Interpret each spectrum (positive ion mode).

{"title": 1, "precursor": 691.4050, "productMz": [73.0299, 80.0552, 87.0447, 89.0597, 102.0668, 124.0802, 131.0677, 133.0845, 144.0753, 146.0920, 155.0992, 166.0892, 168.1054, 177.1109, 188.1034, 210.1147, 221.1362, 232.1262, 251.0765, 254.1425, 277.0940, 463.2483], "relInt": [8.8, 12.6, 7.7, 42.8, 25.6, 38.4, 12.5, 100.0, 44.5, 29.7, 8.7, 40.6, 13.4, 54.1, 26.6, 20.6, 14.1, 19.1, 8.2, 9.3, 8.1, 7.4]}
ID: Small ions: 144.0753 C5H10N3O2+, 89.0597 C4H9O2+. It comes off at 299 s.

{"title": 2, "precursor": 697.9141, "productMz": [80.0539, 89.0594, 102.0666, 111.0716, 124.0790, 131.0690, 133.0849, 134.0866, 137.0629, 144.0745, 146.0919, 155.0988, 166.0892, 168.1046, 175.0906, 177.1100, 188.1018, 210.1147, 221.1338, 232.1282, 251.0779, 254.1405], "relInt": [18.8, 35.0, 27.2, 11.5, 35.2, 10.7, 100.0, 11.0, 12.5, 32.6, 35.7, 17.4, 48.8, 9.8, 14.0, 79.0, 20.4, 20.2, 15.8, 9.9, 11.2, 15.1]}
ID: Small ions: 146.0919 C5H12N3O2+, 133.0849 C6H13O3+, 89.0594 C4H9O2+. It comes off at 300 s.

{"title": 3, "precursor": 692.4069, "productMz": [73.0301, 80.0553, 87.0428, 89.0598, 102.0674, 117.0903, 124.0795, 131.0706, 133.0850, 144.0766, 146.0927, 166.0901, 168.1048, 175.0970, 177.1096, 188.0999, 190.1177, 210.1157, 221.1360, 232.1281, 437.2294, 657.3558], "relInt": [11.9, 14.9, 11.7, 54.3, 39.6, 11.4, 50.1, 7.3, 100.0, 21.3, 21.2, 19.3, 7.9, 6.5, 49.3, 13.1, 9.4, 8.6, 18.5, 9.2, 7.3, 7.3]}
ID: Small ions: 133.0850 C6H13O3+, 117.0903 C6H13O2+. It comes off at 301 s.

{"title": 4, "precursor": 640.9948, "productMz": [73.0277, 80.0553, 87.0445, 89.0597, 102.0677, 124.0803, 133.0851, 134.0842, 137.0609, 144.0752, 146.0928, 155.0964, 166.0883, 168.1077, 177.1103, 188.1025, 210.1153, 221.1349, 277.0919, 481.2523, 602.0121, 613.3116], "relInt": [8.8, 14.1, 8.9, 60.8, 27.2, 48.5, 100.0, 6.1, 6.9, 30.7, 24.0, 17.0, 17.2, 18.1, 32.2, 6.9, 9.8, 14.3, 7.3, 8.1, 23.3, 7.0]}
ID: Small ions: 133.0851 C6H13O3+, 89.0597 C4H9O2+, 73.0277 C3H5O2+. It comes off at 303 s.

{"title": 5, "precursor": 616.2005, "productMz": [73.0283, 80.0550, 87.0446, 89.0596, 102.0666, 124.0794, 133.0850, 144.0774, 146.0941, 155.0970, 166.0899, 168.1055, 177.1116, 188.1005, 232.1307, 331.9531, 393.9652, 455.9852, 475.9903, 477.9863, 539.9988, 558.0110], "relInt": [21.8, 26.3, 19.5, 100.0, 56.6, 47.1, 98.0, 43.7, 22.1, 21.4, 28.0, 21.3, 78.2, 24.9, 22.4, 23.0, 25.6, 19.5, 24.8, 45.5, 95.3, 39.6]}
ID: Tentative composition C23H38NO18+. The call may need more than this one scan. It comes off at 304 s.

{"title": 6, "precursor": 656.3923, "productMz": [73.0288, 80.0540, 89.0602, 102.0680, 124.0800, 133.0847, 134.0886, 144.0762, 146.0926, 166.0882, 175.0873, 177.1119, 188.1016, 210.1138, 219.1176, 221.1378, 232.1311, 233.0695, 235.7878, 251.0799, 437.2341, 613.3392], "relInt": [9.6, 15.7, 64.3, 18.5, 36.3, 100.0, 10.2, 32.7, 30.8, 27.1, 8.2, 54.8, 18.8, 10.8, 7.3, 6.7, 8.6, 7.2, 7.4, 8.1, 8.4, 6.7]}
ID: Small ions: 144.0762 C5H10N3O2+, 133.0847 C6H13O3+. It comes off at 305 s.

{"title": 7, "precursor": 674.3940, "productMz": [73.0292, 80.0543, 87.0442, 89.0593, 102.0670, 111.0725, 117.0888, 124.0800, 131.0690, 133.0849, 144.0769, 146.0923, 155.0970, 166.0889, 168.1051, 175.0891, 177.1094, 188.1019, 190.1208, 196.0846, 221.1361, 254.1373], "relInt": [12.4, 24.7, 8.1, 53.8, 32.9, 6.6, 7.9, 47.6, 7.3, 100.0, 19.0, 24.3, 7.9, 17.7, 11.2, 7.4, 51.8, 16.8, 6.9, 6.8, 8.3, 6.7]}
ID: Small ions: 133.0849 C6H13O3+, 89.0593 C4H9O2+. It comes off at 307 s.

{"title": 8, "precursor": 593.3284, "productMz": [73.0292, 89.0596, 102.0675, 124.0768, 133.0845, 144.0768, 146.0936, 166.0862, 177.1102, 180.1002, 181.1038, 221.1343, 303.1678, 304.1687, 343.1628, 344.1705, 345.1743, 468.2445, 469.2462], "relInt": [2.1, 6.3, 8.2, 12.9, 13.9, 3.6, 3.2, 2.6, 6.9, 100.0, 11.8, 2.1, 58.6, 11.2, 14.6, 11.5, 3.9, 12.0, 5.3], "assignment": ["", "", "", "", "", "", "", "", "", "C10H14NO2+", "", "", "C17H23N2O3+", "", "C19H23N2O4+", "C19H24N2O4+•", "", "", ""]}
ID: Tentatively Urobilinogen, CCC1=C(C)C(Cc2[nH]c(Cc3[nH]c(CC4NC(=O)C(C)=C4CC)c(C)c3CCC(=O)O)c(CCC(=O)O)c2C)NC1=O (C33H44N4O6, [M+H]+). Likely class: Tetrapyrroles and derivatives. It comes off at 309 s.
Possible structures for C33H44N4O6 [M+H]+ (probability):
Urobilinogen, CCC1=C(C)C(Cc2[nH]c(Cc3[nH]c(CC4NC(=O)C(C)=C4CC)c(C)c3CCC(=O)O)c(CCC(=O)O)c2C)NC1=O (0.59)
CCC1=C(C)C(Cc2[nH]c(Cc3[nH]c(CC4NC(=O)C(CC)=C4C)c(C)c3CCC(=O)O)c(CCC(=O)O)c2C)NC1=O (0.08)
other (0.33)

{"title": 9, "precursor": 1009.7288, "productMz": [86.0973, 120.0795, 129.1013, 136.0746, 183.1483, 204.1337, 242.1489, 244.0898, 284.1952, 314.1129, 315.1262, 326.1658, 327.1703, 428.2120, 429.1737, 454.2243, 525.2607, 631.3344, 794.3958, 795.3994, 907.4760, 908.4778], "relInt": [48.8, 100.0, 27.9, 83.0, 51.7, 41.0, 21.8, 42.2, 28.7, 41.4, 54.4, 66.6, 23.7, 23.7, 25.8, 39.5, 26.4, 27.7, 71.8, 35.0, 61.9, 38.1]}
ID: Small ions: 136.0746 C8H10NO+, 129.1013 C6H13N2O+, 120.0795 C8H10N+. It comes off at 309 s.

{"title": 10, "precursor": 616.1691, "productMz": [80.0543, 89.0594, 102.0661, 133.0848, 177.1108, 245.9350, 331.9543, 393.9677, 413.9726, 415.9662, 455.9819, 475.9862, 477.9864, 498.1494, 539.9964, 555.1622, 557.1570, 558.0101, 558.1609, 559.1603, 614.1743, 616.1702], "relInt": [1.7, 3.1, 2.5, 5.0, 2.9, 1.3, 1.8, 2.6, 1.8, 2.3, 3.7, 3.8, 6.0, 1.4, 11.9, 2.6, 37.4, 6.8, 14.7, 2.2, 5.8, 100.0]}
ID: Small ions: 133.0848 C6H13O3+, 89.0594 C4H9O2+. It comes off at 317 s.

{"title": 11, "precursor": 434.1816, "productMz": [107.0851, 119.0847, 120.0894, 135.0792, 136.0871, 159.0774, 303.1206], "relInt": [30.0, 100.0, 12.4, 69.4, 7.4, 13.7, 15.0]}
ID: Small ions: 119.0847 C9H11+, 107.0851 C8H11+. It comes off at 339 s.

{"title": 12, "precursor": 518.3177, "productMz": [86.0956, 104.1066, 124.9972, 146.9793, 184.0724, 185.0735, 311.2540, 457.2250, 500.3130, 518.3188], "relInt": [6.1, 19.8, 5.5, 7.3, 100.0, 5.4, 7.0, 4.3, 5.7, 18.1], "assignment": ["C5H12N+", "C5H14NO+", "", "", "C5H15NO4P+", "", "", "", "", "precursor"]}
ID: Ion C26H49NO7P+, likely [M+H]+ of C26H48NO7P; structure open. Likely class: Glycerophospholipids. It comes off at 349 s.

{"title": 13, "precursor": 573.2980, "productMz": [95.0845, 98.9841, 155.0090, 173.0204, 239.2372, 261.0336, 313.2712, 314.2752, 315.2761, 335.0716], "relInt": [2.1, 3.3, 10.8, 2.9, 3.0, 3.3, 100.0, 18.8, 4.1, 3.1], "assignment": ["", "", "C3H8O5P+", "", "", "", "C19H37O3+", "", "", ""]}
ID: Probably LPI 16:0, C25H49O12P, as [M+H]+. It comes off at 360 s.

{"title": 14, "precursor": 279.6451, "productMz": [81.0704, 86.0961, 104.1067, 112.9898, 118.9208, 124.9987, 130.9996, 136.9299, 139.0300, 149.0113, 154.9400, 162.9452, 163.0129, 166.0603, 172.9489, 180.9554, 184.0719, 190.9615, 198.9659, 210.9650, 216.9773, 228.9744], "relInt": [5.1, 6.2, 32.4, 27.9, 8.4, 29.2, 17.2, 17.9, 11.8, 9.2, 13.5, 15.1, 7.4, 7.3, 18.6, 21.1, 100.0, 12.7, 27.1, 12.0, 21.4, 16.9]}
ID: Unknown. It comes off at 362 s.

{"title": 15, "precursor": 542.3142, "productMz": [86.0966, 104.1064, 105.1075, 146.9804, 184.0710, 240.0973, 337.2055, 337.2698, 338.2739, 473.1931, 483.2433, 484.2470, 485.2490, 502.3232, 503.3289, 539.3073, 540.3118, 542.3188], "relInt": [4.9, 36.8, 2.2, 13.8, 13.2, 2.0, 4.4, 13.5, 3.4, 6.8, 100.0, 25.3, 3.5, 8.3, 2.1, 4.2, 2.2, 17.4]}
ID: The ion is C26H50NNaO7P+. It comes off at 362 s.

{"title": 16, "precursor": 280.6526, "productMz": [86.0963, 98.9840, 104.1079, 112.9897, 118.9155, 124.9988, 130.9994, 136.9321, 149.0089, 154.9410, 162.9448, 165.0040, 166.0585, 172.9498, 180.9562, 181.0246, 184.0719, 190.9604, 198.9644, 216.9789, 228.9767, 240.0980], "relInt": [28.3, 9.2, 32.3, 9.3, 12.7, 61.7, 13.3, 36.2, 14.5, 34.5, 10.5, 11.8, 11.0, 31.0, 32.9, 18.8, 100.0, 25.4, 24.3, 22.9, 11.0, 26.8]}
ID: Likely inorganic or metal-containing ion. This scan alone may not settle the call. It comes off at 375 s.

{"title": 17, "precursor": 546.3505, "productMz": [86.0959, 104.1058, 124.9976, 146.9801, 164.9917, 184.0713, 185.0737, 240.0994, 247.2416, 258.1066, 339.2854, 340.2910, 485.2586, 486.2638, 528.3375, 544.3296, 546.3496], "relInt": [3.6, 21.7, 6.8, 33.2, 3.4, 100.0, 6.3, 2.4, 2.1, 4.8, 37.7, 3.4, 30.7, 6.7, 3.1, 11.4, 19.9], "assignment": ["", "C5H14NO+", "", "", "", "C5H15NO4P+", "", "", "", "", "", "", "", "", "", "", "precursor"]}
ID: Ion C28H53NO7P+, likely [M+H]+ of C28H52NO7P; structure open. Likely class: Glycerophospholipids. It comes off at 375 s.

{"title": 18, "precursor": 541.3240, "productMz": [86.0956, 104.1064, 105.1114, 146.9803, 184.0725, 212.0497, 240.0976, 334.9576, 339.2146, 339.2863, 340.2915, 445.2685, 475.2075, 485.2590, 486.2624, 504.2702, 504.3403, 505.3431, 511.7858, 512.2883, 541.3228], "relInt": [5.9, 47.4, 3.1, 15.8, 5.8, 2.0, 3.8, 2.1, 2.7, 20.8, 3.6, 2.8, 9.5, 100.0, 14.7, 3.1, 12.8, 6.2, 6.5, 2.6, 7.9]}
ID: Small ions: 104.1064 C5H14NO+, 86.0956 C5H12N+. It comes off at 380 s.

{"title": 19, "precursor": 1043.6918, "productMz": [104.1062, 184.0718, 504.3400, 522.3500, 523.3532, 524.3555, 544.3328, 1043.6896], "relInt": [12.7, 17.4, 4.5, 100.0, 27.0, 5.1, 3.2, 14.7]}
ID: The ion is C52H105N2O14P2+. Much of the strong signal is not assigned to this ion. It comes off at 380 s.

{"title": 20, "precursor": 449.2631, "productMz": [81.0714, 83.0849, 95.0856, 107.0846, 109.1004, 112.9990, 119.0823, 121.0996, 133.1000, 135.1157, 137.1319, 147.1145, 149.1337, 155.0089, 161.1313, 169.0244, 187.0370, 263.2361, 280.2983, 298.3102, 337.2704, 338.2761], "relInt": [3.9, 3.5, 15.6, 3.3, 7.1, 90.0, 4.2, 5.7, 6.2, 5.5, 3.5, 4.4, 4.5, 3.2, 4.9, 87.6, 6.4, 6.0, 15.8, 3.8, 100.0, 18.3], "assignment": ["", "", "C7H11+", "", "C8H13+", "CH6O4P+", "", "C9H13+", "C10H13+", "C10H15+", "", "", "", "", "C12H17+", "C4H10O5P+", "C11H7O3+", "C18H31O+", "", "", "", ""]}
ID: Ion C22H42O7P+, likely [M+H]+ of C22H41O7P; structure open. Likely class: Glycerophospholipids. It comes off at 388 s.
Possible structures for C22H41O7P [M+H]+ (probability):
CCCCCC=CCC=CCCCCCCCC(=O)OCC(O)COP(=O)(O)OC (0.48)
CCCCCC=CCC=CCCCCCCCC(=O)OC(CO)COP(=O)(O)OC (in silico) (0.05)
other (0.47)

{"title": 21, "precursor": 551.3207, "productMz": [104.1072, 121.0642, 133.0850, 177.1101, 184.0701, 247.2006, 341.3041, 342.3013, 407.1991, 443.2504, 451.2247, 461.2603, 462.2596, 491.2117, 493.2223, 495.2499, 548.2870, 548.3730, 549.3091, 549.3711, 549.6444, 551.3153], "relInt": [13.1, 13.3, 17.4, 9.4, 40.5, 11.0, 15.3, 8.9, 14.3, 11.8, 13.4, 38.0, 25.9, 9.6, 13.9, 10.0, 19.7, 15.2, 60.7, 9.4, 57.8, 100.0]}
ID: Small ions: 133.0850 C6H13O3+, 121.0642 C8H9O+. It comes off at 391 s.

{"title": 22, "precursor": 526.3090, "productMz": [88.0388, 98.9841, 106.0497, 125.0000, 155.0084, 173.0198, 184.0718, 185.0753, 267.2662, 341.3022, 342.3055, 343.3099, 354.2984, 355.3002, 421.2672], "relInt": [5.7, 6.8, 2.6, 2.3, 10.6, 7.6, 73.8, 5.2, 3.6, 100.0, 26.5, 2.7, 11.7, 3.3, 3.1], "assignment": ["C3H6NO2+", "H4O4P+", "", "", "", "C3H10O6P+", "C5H15NO4P+", "", "", "C21H41O3+", "", "", "C21H40NO3+", "", ""]}
ID: A weak lead: LPS 18:0, C24H48NO9P, [M+H]+. It comes off at 392 s.

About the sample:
Species: Homo sapiens
Mass spectrometer: impact
Sample: clinical group: inflammatory bowel disease; material: intestinal biopsy
Repository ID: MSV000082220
